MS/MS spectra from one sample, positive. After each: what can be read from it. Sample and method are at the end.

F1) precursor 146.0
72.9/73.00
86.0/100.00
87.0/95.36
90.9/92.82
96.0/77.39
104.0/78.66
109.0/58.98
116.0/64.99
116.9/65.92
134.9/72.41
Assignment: Reads as inorganic or metal-containing ion. This scan alone may not settle the call. Retention 2.0 min.

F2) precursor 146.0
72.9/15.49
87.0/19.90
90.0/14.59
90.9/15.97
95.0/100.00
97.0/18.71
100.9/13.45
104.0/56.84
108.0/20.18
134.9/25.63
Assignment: Reads as inorganic or metal-containing ion. This scan alone may not settle the call. Retention 2.0 min.

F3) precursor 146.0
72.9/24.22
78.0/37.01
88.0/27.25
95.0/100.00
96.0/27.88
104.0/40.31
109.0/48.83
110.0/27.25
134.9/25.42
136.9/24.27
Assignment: Reads as inorganic or metal-containing ion. This scan alone may not settle the call. Retention 2.0 min.

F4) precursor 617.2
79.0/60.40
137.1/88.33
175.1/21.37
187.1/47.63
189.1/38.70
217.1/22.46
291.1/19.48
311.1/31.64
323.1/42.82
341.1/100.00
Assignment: Best ion formula, uncertain: C31H37O13+. Retention 2.1 min.

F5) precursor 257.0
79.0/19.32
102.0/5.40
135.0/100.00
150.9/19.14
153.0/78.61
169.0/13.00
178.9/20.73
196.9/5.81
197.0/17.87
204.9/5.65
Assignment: Reads as inorganic or metal-containing ion. Retention 2.2 min.

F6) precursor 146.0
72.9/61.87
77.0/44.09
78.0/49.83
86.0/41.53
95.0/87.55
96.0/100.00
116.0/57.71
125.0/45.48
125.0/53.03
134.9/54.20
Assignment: Reads as inorganic or metal-containing ion. This scan alone may not settle the call. Retention 2.3 min.

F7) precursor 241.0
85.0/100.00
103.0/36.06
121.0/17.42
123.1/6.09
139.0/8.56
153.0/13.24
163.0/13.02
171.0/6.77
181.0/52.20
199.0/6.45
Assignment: Reads as inorganic or metal-containing ion. Retention 2.3 min.

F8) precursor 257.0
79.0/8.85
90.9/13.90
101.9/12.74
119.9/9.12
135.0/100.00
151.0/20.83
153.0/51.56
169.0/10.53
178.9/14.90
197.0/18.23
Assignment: Reads as inorganic or metal-containing ion. Retention 2.3 min.

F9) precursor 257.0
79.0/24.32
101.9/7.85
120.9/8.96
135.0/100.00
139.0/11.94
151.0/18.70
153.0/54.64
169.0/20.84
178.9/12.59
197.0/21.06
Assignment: Reads as inorganic or metal-containing ion. Retention 2.3 min.

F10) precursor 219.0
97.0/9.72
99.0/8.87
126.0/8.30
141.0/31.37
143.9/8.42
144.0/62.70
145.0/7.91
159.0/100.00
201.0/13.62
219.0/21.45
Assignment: Reads as inorganic or metal-containing ion. This scan alone may not settle the call. Retention 2.4 min.

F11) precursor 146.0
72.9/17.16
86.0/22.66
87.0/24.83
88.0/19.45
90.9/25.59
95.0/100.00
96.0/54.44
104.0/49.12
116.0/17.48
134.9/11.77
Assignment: Reads as inorganic or metal-containing ion. This scan alone may not settle the call. Retention 2.5 min.

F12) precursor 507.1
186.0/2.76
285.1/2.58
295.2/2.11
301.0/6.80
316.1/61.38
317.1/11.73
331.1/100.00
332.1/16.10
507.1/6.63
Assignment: Ion C23H23O13+, likely [M+H]+ of C23H22O13; structure open. Retention 2.5 min.
Possible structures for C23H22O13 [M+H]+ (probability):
- 7-GlcA tricin, COc1cc(-c2cc(=O)c3c(O)cc(OC4OC(C(=O)O)C(O)C(O)C4O)cc3o2)cc(OC)c1O: 13%
- something else: 87%

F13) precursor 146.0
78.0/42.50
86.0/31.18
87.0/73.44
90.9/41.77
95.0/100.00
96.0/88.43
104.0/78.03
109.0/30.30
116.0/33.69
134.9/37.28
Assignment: Reads as inorganic or metal-containing ion. This scan alone may not settle the call. Retention 2.5 min.

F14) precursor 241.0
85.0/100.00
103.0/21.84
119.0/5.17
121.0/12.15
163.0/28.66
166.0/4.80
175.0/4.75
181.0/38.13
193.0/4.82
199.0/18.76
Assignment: Reads as inorganic or metal-containing ion. Retention 2.5 min.

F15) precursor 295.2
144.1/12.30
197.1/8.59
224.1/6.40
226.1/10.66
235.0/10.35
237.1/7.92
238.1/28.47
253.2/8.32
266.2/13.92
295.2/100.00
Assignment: Tentatively Vinburnine, CCC12CCCN3CCc4c(n(c5ccccc45)C(=O)C1)C32 (C19H22N2O, [M+H]+). Class: Eburnan-type alkaloids. Retention 2.7 min.
Possible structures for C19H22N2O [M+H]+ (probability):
- Vinburnine, CCC12CCCN3CCc4c(n(c5ccccc45)C(=O)C1)C32: 62%
- CCC1CCC2CC(=O)n3c4c(c5ccccc53)CCN1C42: 4%
- something else: 34%

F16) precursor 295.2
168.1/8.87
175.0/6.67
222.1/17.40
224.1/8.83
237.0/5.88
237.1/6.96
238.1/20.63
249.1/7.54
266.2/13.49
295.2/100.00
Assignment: Ion formula C19H23N2O+; adduct and structure open. Retention 2.7 min.

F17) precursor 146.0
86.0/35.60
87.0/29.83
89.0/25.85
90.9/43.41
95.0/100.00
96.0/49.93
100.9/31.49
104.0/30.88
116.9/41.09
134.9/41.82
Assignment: Reads as inorganic or metal-containing ion. This scan alone may not settle the call. Retention 2.7 min.

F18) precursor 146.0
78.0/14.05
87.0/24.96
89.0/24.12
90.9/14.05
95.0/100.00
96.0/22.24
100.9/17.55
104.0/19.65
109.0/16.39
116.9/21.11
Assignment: Reads as inorganic or metal-containing ion. This scan alone may not settle the call. Retention 2.8 min.

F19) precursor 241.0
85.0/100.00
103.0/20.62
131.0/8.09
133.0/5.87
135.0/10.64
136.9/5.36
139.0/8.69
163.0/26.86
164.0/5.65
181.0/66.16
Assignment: Reads as inorganic or metal-containing ion. Retention 2.8 min.

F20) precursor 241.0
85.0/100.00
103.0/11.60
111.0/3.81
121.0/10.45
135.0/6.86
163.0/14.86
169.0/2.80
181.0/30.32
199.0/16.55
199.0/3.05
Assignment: Reads as inorganic or metal-containing ion. Retention 2.8 min.

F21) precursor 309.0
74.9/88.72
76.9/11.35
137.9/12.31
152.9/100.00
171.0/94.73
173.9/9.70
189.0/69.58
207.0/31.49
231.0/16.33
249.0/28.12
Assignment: Reads as inorganic or metal-containing ion. Retention 2.9 min.

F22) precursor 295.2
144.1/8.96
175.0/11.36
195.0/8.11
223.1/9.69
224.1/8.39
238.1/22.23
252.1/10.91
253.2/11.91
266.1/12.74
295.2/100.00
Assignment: Best ion formula, uncertain: C19H23N2O+. Retention 2.9 min.

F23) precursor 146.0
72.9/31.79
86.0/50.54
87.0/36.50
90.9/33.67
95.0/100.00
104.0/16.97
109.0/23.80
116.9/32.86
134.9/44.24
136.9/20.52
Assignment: Reads as inorganic or metal-containing ion. This scan alone may not settle the call. Retention 3.0 min.

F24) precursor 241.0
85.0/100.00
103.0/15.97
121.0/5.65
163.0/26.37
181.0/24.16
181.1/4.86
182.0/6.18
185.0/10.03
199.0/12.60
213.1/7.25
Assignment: Reads as inorganic or metal-containing ion. Retention 3.1 min.

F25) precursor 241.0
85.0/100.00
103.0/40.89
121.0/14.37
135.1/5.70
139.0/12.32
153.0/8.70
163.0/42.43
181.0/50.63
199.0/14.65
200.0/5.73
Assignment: Reads as inorganic or metal-containing ion. Retention 3.1 min.

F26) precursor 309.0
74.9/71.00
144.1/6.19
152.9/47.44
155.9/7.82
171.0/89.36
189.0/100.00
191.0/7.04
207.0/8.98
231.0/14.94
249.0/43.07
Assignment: Reads as inorganic or metal-containing ion. Retention 3.2 min.

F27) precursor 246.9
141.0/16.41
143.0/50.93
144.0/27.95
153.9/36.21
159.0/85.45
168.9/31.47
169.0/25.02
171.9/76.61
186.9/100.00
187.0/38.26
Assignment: Reads as inorganic or metal-containing ion. This scan alone may not settle the call. Retention 3.2 min.

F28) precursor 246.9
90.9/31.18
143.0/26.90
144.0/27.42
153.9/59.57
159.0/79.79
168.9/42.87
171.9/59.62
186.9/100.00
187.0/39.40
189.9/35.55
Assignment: Reads as inorganic or metal-containing ion. This scan alone may not settle the call. Retention 3.2 min.

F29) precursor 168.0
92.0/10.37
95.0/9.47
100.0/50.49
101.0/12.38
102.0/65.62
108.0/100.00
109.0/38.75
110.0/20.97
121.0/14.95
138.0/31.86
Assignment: Reads as magnesium adduct ion (MgC5H8N2OS+). Retention 3.2 min.

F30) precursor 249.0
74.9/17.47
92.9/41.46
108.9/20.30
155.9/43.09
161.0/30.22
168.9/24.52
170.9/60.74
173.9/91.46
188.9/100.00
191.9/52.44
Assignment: Reads as inorganic or metal-containing ion. This scan alone may not settle the call. Retention 3.2 min.

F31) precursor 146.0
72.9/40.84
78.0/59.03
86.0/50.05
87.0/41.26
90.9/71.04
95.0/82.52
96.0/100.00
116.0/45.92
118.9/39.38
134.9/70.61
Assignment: Reads as inorganic or metal-containing ion. This scan alone may not settle the call. Retention 3.2 min.

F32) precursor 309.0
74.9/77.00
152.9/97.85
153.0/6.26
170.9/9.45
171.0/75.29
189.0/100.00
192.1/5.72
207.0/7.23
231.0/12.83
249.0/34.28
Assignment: Reads as inorganic or metal-containing ion. Retention 3.2 min.

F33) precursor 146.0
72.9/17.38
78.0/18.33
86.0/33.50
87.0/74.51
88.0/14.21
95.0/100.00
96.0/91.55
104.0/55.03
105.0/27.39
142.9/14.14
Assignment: Reads as inorganic or metal-containing ion. This scan alone may not settle the call. Retention 3.3 min.

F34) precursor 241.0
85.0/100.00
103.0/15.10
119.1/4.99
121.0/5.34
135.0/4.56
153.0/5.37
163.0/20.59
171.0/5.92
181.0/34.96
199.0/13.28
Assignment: Reads as inorganic or metal-containing ion. Retention 3.4 min.

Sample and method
Mass spectrometer: Maxis II HD Bruker q-TOF
This injection: run type: standard
Project: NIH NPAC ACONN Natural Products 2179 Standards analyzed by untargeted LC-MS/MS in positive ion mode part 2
